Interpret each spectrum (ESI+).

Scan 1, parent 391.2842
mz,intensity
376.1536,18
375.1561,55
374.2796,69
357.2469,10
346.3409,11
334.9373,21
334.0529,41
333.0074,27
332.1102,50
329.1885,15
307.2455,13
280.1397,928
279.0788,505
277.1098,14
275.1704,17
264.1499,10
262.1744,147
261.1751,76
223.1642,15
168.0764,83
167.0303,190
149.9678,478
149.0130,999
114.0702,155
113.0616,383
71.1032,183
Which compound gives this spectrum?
Ion formula probably C24H39O4+. A better scan would help confirm this. Some main peaks are unassigned, so the spectrum may be mixed. It comes off at 33.5 min.

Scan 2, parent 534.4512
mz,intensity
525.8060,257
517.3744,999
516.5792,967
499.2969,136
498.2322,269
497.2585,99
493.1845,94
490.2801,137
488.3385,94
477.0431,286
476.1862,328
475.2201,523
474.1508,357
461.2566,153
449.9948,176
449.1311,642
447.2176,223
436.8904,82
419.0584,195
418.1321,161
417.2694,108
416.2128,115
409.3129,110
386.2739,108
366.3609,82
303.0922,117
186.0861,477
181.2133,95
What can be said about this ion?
Ion formula probably C33H60NO4+. A better scan would help confirm this. It comes off at 33.5 min.

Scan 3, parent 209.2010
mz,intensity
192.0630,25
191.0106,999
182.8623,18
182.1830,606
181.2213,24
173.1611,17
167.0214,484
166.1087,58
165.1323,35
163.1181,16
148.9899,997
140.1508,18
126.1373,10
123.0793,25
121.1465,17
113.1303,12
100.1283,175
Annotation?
Likely siloxane background ion. A better scan would help confirm this. Confidence 0.93. It comes off at 33.7 min.

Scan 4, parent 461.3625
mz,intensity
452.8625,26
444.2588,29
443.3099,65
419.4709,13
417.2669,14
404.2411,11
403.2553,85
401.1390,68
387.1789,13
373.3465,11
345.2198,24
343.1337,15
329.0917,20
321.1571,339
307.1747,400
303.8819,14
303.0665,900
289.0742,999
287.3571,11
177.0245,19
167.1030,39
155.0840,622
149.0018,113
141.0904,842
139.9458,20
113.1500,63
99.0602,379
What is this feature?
Ion formula probably C29H49O4+. Another ion of the same compound would help confirm this. Some main peaks are unassigned, so the spectrum may be mixed. It comes off at 33.8 min.

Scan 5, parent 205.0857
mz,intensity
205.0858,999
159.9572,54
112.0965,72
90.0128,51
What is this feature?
Ion formula probably C12H13O3+. It comes off at 33.8 min.

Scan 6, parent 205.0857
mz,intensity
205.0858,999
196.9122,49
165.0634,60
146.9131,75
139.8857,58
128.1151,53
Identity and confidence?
Ion formula probably C12H13O3+. It comes off at 34.0 min.

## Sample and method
Species: Homo sapiens
Mass spectrometer: LTQ Velos ETD
Method: LC-MS/MS lipidomics, positive mode
Clinical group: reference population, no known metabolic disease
Material: cerebrospinal fluid
Study: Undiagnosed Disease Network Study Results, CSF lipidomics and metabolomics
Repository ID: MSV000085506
